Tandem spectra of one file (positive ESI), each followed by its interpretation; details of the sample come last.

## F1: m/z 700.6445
strong (>30%): 264.2693 [C18H34N+] 282.2780 [C18H36NO+] 682.6357 [C42H84NO5+ (loss of H2O)]
medium (5-30%): 252.2703 265.2510 300.2859 646.6217 664.6320 680.6584 683.6400
Composition C42H86NO6+; not identified further. A better scan would help confirm this. (p = 0.97). Eluted at 10.1 min.

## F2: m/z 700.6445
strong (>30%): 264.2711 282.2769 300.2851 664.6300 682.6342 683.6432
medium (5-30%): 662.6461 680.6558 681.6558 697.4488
Composition C42H86NO6+; not identified further. Eluted at 10.1 min.

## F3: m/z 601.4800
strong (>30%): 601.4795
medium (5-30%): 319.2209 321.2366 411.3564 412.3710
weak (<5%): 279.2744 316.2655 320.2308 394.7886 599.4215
Tentative composition C36H66NaO5+. Another ion of the same compound would help confirm this. Eluted at 10.1 min.

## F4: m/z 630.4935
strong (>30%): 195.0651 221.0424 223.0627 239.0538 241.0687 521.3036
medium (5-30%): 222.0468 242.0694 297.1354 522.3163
Tentative composition C35H68NO8+. A better scan would help confirm this. Eluted at 10.2 min.

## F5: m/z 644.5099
strong (>30%): 213.0756 [C10H13O5+]
medium (5-30%): 195.0655 [C10H11O4+] 211.0622 214.0767 229.0693
weak (<5%): 184.0578 185.0816 [C9H13O4+] 193.0496 [C10H9O4+] 202.0692 253.0704
Tentative composition C36H70NO8+. A better scan would help confirm this. (p = 0.69). Eluted at 10.3 min.

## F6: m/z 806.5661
strong (>30%): 334.1600 352.1766 601.5172 621.4896 [C41H65O4+ (loss of C3H17NNaO4P)] 623.5044 [C41H67O4+ (loss of C3H15NNaO4P)] 624.4996 625.5143 747.4910 [C41H73NaO8P+ (loss of C3H9N)] 748.5061 749.4950 [C40H73NNaO8P+•]
Likely the lipid PC O-36:4;O (C44H82NO8P, [M+Na]+). (p = 0.74). Eluted at 10.3 min.

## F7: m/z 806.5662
strong (>30%): 601.5125 623.5013 624.5051 625.5110 626.5209 747.4909 [C41H73NaO8P+ (loss of C3H9N)] 806.5767
medium (5-30%): 352.1750 599.5006 748.4868 [C40H72NNaO8P+ (loss of C4H10)]
Ion C44H82NNaO8P+, likely [M+Na]+ of C44H82NO8P; structure open. (p = 0.74). Eluted at 10.3 min.

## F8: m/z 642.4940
strong (>30%): 211.0596 [C10H11O5+]
medium (5-30%): 193.0492 [C10H9O4+] 212.0624 213.0755 [C10H13O5+] 391.2864
weak (<5%): 183.0721 195.0625 229.0766 362.3426 392.2770
Tentative composition C36H68NO8+. Another ion of the same compound would help confirm this. (p = 0.69). Eluted at 10.4 min.

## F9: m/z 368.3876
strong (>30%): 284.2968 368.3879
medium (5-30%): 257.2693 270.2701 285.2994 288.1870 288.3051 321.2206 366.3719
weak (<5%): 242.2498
Tentative composition C24H50NO+. A better scan would help confirm this. Eluted at 10.4 min.

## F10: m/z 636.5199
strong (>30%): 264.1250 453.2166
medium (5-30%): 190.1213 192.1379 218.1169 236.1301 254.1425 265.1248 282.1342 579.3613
Tentative composition C38H70NO6+. A better scan would help confirm this. Eluted at 10.5 min.

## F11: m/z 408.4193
strong (>30%): 326.3405 [C21H44NO+ (loss of C6H10)]
medium (5-30%): 206.0976 284.2927 285.2973 327.3403 408.4237 [C27H54NO+ precursor]
weak (<5%): 179.0016 184.1695 186.1881 271.1105
Tentative composition C27H54NO+. A better scan would help confirm this. (p = 0.79). Eluted at 10.5 min.

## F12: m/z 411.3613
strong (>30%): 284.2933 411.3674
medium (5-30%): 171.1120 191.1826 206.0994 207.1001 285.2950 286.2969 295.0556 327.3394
Tentative composition C29H47O+. A better scan would help confirm this. Much of the strong signal is not assigned to this ion. Eluted at 10.6 min.

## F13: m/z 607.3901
strong (>30%): 383.1389 [C22H24O4P+] 439.1981 495.2658 [C30H40O4P+ (loss of C8H16)] 496.2689
medium (5-30%): 311.3075 367.3309 440.2073 497.2700 551.3205 604.4956
Tentative composition C38H56O4P+. A better scan would help confirm this. (p = 0.80). Eluted at 10.6 min.

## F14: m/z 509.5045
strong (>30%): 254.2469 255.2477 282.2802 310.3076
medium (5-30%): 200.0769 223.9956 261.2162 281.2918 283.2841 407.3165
Composition C32H65N2O2+; not identified further. A better scan would help confirm this. Eluted at 10.6 min.

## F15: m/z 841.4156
strong (>30%): 563.2277 [C32H35O9+] 619.2873 [C36H43O9+]
medium (5-30%): 415.1784 457.1958 [C36H25+] 513.2477 [C29H37O8+] 564.2292 565.2272 [C28H37O12+] 620.2560 620.2922 675.3615
Tentatively CC(C)(C)c1cc(CCC(=O)OCC(COC(=O)CCc2ccc(O)cc2)(COC(=O)CCc2ccc(O)cc2)COC(=O)CCc2ccc(O)cc2)cc(C(C)(C)C)c1O (C49H60O12, [M+H]+). Likely class: Carboxylic acids and derivatives. A better scan would help confirm this. (p = 0.59). Eluted at 10.7 min.
Ranked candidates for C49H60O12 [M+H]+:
- 0.59 CC(C)(C)c1cc(CCC(=O)OCC(COC(=O)CCc2ccc(O)cc2)(COC(=O)CCc2ccc(O)cc2)COC(=O)CCc2ccc(O)cc2)cc(C(C)(C)C)c1O
- 0.41 not listed

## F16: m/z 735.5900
strong (>30%): 391.2572 [C22H35N2O4+] 521.3953 [C30H53N2O5+]
medium (5-30%): 279.1378 [C19H19O2+] 297.1451 [C14H21N2O5+] 392.2607 409.2706 [C22H37N2O5+] 522.4028 [C30H54N2O5+•] 623.4641 [C35H63N2O7+ (loss of C8H16)] 651.5327 735.6010
Tentative composition C43H79N2O7+. (p = 0.59). Eluted at 10.7 min.

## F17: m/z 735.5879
strong (>30%): 391.2583 [C22H35N2O4+]
medium (5-30%): 279.1351 392.2619 409.2696 [C22H37N2O5+] 410.2661 521.3941 [C30H53N2O5+] 522.3886 [C31H54O6+•] 651.5317 652.5458 735.5905 [C43H79N2O7+ precursor]
Tentative composition C43H79N2O7+. (p = 0.57). Eluted at 10.8 min.

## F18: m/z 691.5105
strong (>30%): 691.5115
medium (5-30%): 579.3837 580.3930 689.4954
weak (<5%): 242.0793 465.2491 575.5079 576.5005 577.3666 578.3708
Tentative composition C39H72NaO8+. Another ion of the same compound would help confirm this. Eluted at 11.0 min.

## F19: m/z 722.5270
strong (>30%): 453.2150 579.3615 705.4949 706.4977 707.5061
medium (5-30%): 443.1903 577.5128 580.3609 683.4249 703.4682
Tentative composition C45H73NO4P+. Another ion of the same compound would help confirm this. Eluted at 11.0 min.

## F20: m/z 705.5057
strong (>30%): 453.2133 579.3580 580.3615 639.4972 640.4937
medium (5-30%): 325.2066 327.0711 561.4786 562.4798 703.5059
Tentative composition C38H74O9P+. Another ion of the same compound would help confirm this. Eluted at 11.1 min.

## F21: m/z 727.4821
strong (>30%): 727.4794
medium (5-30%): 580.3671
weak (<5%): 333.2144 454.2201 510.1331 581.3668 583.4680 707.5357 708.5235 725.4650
Tentative composition C45H69NaO4P+. Another ion of the same compound would help confirm this. Eluted at 11.1 min.

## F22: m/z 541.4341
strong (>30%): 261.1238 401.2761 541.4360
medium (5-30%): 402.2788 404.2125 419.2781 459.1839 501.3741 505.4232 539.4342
Tentative composition C30H63NaO4P+. A better scan would help confirm this. Eluted at 11.1 min.

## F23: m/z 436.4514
strong (>30%): 354.3722 [C23H48NO+ (loss of C6H10)] 436.4521 [C29H58NO+ precursor]
medium (5-30%): 313.1789 355.3730 356.4294
weak (<5%): 208.9715 214.2163 355.4188 434.3759
Composition C29H58NO+; not identified further. A better scan would help confirm this. (p = 0.93). Eluted at 11.2 min.

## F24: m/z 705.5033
strong (>30%): 453.2174 [C27H34O4P+] 579.3592 [C36H52O4P+ (loss of C9H18)] 705.5018
medium (5-30%): 286.1562 304.1523 350.1596 434.2922 [C26H43O3P+•] 454.2232 462.2799 580.3716
Tentative composition C45H70O4P+. A better scan would help confirm this. (p = 0.68). Eluted at 11.2 min.
Ranked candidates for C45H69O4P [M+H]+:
- 0.05 tris(4-nonylphenyl) phosphate, CCCCCCCCCc1ccc(OP(=O)(Oc2ccc(CCCCCCCCC)cc2)Oc2ccc(CCCCCCCCC)cc2)cc1
- 0.05 tris(2-nonylphenyl) phosphate, CCCCCCCCCc1ccccc1OP(=O)(Oc1ccccc1CCCCCCCCC)Oc1ccccc1CCCCCCCCC
- 0.90 not listed

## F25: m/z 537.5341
strong (>30%): 282.2779 [C18H36NO+]
medium (5-30%): 281.2954 [C18H37N2+] 283.2830 299.3070
[M+H]+ of C34H68N2O2; a weak lead is N-[2-(hexadecanoylamino)ethyl]hexadecanamide, CCCCCCCCCCCCCCCC(=O)NCCNC(=O)CCCCCCCCCCCCCCC or something close to it. Likely class: Fatty Acyls. A better scan would help confirm this. (p = 0.59). Eluted at 11.4 min.
Ranked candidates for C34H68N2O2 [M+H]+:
- 0.59 N-[2-(hexadecanoylamino)ethyl]hexadecanamide, CCCCCCCCCCCCCCCC(=O)NCCNC(=O)CCCCCCCCCCCCCCC
- 0.41 not listed

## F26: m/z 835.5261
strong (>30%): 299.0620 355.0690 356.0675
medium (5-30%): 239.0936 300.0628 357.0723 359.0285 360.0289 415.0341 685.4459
Reads as siloxane background ion. (p = 0.95). Eluted at 11.4 min.

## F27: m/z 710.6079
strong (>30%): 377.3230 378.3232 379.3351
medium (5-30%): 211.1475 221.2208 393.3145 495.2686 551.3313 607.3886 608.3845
Tentative composition C46H80NO4+. Eluted at 11.5 min.

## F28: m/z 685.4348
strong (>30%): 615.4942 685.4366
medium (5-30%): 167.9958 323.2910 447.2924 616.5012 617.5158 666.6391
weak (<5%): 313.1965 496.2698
Composition C42H63NaO4P+; not identified further. Another ion of the same compound would help confirm this. Eluted at 11.5 min.

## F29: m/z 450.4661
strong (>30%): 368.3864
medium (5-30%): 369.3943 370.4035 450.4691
Tentative composition C30H60NO+. A better scan would help confirm this. Eluted at 11.5 min.

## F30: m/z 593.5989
strong (>30%): 310.3110 [C20H40NO+]
medium (5-30%): 231.2068 [C12H27N2O2+] 309.3227 311.3181 327.3398 338.3344
weak (<5%): 273.2310 312.3138 497.4313 562.5576 [C37H72NO2+ (loss of CH5N)]
Ion C38H77N2O2+, likely [M+H]+ of C38H76N2O2; structure open. A better scan would help confirm this. (p = 0.81). Eluted at 11.6 min.
Ranked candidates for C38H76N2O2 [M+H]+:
- 0.35 CCCCCCCCCCCCCCCCCC(=O)NCCNC(=O)CCCCCCCCCCCCCCCCC
- 0.04 CC(C)CCCCCCCCCCCCCCC(=O)NCCNC(=O)CCCCCCCCCCCCCCC(C)C
- 0.61 not listed

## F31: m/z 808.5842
strong (>30%): 236.0302 [C5H12NNaO6P+] 623.5002 624.5001 625.5124 747.4924 748.4879 749.4946 750.5133 [C41H76NaO8P+•]
medium (5-30%): 597.4810 626.5422
Tentative composition C44H84NNaO8P+. Likely class: Glycerophospholipids. A better scan would help confirm this. (p = 0.72). Eluted at 11.7 min.

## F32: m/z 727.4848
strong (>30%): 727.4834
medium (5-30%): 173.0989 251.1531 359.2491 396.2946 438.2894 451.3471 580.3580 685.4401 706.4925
Neutral losses: C3H6 to 685.4401. Eluted at 11.8 min.

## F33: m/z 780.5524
strong (>30%): 184.0725 [C5H15NO4P+] 721.4791 [C41H70O8P+ (loss of C3H9N)] 778.5883
medium (5-30%): 341.0212 575.4935 577.5088 597.4898 599.4962 719.5138 780.5480 [C44H79NO8P+ precursor]
Likely the lipid PC 36:5 (C44H78NO8P, [M+H]+). (p = 0.74). Eluted at 12.0 min.

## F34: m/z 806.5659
strong (>30%): 601.5149 [C37H70NaO4+] 621.4857 623.5010 624.5018 625.5231 747.4901 [C41H73NaO8P+ (loss of C3H9N)] 749.5117 806.5668 [C44H82NNaO8P+ precursor]
medium (5-30%): 602.5221 626.5334
Tentatively the lipid PC O-36:4;O (C44H82NO8P, [M+Na]+). (p = 0.57). Eluted at 12.0 min.

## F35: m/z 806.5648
strong (>30%): 207.9972 [C3H8NNaO6P+] 623.4987 624.5050 625.5140 717.4456 718.4436 747.4945 [C41H73NaO8P+ (loss of C3H9N)] 748.5021 [C41H74NaO8P+•] 749.5046 806.5675 [C44H82NNaO8P+ precursor]
Tentative composition C44H82NNaO8P+. (p = 0.68). Eluted at 12.1 min.

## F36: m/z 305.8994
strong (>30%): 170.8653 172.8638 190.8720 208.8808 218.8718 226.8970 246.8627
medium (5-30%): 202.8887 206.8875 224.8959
Reads as inorganic or metal-containing ion. (p = 0.65). Eluted at 12.3 min.

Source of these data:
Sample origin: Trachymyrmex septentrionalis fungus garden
MS platform: maXis
Sample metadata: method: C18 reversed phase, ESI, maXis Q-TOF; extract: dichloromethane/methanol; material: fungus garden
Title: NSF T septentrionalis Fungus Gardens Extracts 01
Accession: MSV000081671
